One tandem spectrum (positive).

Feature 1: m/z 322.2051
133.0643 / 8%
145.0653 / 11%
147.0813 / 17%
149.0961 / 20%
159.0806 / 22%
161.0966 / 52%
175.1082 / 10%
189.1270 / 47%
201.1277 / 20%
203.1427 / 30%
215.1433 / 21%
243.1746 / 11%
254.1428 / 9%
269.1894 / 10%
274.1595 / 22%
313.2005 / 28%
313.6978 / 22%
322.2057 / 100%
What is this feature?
Tentative formulas, best first: C15H32NO4S+, score 0.18. Mass differences fit C5H8 to 254.1428. It comes off at 418 s.

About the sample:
Source given for the study: food metagenome
Instrument: maXis
Study design: Untargeted LC-MS/MS foodomics survey of many different foods (plants, meats, fish, teas, nuts) extracted with ethanol. Each sample is a different food item, so the design is a catalogue of food types rather than an intervention.
Extract: ethanol
Setting: food
Food type: Sage
Method: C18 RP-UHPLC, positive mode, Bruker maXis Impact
Material: sage
Dataset: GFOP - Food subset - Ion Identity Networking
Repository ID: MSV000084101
